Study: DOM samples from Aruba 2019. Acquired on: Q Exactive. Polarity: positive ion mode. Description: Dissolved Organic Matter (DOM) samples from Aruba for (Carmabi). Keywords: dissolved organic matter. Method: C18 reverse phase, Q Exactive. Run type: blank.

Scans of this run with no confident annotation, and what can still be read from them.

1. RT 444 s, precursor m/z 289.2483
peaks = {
    90.977: 31,
    163.021: 5,
    163.148: (5, "C12H19+"),
    164.029: 6,
    180.175: (10, "C12H22N+"),
    200.995: 14,
    208.169: (6, "C13H22NO+ (loss of C2H11NO2)"),
    220.934: 9,
    226.180: (100, "C13H24NO2+ (loss of C2H9NO)"),
    244.191: (5, "C13H26NO3+ (loss of C2H7N)")
}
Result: Best ion formula, uncertain: C15H33N2O3+. Confidence 0.61.

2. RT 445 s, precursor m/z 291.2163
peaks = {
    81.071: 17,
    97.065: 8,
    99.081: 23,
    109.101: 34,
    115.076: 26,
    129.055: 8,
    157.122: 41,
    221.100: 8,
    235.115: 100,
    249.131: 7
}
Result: Fragments with one fitting formula: 157.122 C9H17O2+, 115.076 C6H11O2+, 99.081 C6H11O+. Formula: undetermined. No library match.

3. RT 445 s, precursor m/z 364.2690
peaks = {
    101.060: (21, "C5H9O2+"),
    111.044: (18, "C6H7O2+"),
    129.055: (38, "C6H9O3+"),
    147.065: (18, "C6H11O4+"),
    201.113: 10,
    215.128: 54,
    227.109: 5,
    301.201: (100, "C16H29O5+ (loss of C2H9NO)"),
    319.212: (6, "C16H31O6+ (loss of C2H7N)"),
    364.269: (16, "precursor")
}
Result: Likely formula C18H34O6 ([M+NH4]+, ion C18H38NO6+). Confidence 0.87.
